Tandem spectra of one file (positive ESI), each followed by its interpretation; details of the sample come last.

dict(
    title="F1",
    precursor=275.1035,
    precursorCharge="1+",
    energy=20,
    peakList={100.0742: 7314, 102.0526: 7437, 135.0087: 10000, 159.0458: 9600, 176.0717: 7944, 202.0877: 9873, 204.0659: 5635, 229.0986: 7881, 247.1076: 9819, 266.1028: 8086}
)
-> Losses from the precursor: CO to 247.1076, CH2O2 to 229.0986. Eluted at 16.0 min.

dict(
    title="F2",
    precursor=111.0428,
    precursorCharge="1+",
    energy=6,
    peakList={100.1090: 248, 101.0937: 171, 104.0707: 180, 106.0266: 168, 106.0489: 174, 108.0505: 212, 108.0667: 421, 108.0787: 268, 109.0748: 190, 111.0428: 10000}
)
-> No confident match or formula. Eluted at 16.0 min.

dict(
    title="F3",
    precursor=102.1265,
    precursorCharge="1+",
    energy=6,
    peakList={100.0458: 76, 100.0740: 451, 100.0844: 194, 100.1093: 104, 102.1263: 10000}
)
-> Tentative composition C6H16N+. Possibly formed in the source. Eluted at 16.0 min.

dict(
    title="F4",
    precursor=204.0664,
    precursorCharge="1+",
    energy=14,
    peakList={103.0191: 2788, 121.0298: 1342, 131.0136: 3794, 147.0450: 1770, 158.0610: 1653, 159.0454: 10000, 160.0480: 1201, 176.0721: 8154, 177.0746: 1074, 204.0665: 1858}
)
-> Losses from the precursor: CO to 176.0721, CH3NO to 159.0454, CH2O2 to 158.0610. Eluted at 16.0 min.

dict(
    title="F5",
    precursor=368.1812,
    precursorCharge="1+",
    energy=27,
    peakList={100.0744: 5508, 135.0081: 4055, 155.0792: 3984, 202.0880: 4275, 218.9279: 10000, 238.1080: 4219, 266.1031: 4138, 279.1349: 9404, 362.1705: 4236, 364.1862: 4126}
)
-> No confident match or formula. Eluted at 15.9 min.

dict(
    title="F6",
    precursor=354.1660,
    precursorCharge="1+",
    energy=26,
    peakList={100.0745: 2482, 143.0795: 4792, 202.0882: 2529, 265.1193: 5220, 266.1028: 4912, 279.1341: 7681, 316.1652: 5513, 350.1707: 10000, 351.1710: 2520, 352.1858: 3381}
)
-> Losses from the precursor: C2H5NO2 to 279.1341. By mass alone: 143.0795 C6H11N2O2+. Eluted at 16.0 min.

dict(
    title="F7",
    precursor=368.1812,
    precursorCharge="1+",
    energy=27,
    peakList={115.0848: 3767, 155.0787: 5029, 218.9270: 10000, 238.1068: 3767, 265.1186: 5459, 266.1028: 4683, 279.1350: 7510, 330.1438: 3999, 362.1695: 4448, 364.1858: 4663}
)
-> By mass alone: 115.0848 C5H11N2O+. Eluted at 16.1 min.

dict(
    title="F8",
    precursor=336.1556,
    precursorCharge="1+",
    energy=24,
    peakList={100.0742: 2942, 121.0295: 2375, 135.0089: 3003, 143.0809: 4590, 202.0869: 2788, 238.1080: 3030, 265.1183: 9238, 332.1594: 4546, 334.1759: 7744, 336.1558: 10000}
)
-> No confident match or formula. Eluted at 16.0 min.

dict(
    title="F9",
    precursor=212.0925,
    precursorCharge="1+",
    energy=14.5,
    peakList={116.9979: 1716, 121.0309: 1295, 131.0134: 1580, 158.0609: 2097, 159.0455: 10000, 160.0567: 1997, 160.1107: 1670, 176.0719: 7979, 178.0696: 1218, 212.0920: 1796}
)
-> Losses from the precursor: 2 H2O to 176.0719, 3 H2O to 158.0609. Ranked ion formulas (unconfirmed): C7H18NO4S+ 0.21. Eluted at 15.9 min.

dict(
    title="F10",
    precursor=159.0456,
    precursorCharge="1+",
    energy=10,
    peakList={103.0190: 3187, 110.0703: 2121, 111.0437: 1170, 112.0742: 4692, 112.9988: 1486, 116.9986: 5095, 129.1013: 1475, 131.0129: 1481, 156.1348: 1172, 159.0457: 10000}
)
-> Losses from the precursor: C3H6 to 116.9986. By mass alone: 111.0437 C6H7O2+. Eluted at 16.1 min.

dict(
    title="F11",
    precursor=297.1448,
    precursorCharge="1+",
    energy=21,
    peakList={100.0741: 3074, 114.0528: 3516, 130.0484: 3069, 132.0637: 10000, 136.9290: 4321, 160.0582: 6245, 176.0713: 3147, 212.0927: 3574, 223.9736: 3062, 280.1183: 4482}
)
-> Losses from the precursor: NH3 to 280.1183. By mass alone: 132.0637 C5H10NO3+, 130.0484 C5H8NO3+. Ranked ion formulas (unconfirmed): C11H25N2O5S+ 0.18. Eluted at 16.1 min.

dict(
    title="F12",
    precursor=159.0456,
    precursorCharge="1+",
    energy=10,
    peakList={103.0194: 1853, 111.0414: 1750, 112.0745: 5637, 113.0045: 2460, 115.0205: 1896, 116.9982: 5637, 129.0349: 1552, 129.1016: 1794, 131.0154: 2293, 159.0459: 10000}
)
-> Losses from the precursor: C2H4 to 131.0154, C3H6 to 116.9982, C2H6O to 113.0045, CH4S to 111.0414. Eluted at 16.0 min.

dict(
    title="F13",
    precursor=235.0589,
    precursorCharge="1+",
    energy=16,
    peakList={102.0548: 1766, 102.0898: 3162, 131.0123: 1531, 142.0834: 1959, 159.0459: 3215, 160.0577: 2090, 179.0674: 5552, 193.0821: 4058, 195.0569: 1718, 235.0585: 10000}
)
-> By mass alone: 102.0548 C4H8NO2+. Eluted at 15.9 min.

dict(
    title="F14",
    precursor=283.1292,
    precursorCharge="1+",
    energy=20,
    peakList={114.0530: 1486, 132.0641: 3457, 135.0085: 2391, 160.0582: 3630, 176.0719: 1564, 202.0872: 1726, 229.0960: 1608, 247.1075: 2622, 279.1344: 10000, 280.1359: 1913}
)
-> Tentative composition C10H23N2O5S+. This scan alone may not settle the call. Eluted at 16.1 min.

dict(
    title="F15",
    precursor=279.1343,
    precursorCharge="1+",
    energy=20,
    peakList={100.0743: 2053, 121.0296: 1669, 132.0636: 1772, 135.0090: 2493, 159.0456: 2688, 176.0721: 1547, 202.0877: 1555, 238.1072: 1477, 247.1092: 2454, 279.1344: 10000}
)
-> Losses from the precursor: CH4O to 247.1092. Ranked ion formulas (unconfirmed): C11H23N2O4S+ 0.62. The first would be C11H22N2O4S as [M+H]+. Under C11H23N2O4S+: fragment formulas: 247.1092 C10H19N2O3S+, 202.0877 C9H16NO2S+, 176.0721 C7H14NO2S+, 159.0456 C7H11O2S+, 135.0090 C4H7O3S+, 132.0636 C5H10NO3+, 100.0743 C5H10NO+. Eluted at 16.0 min.

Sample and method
Organism: Homo sapiens
Instrument: Agilent 6550 QTOF
Material: follicular fluid
Method: HILIC positive mode
Run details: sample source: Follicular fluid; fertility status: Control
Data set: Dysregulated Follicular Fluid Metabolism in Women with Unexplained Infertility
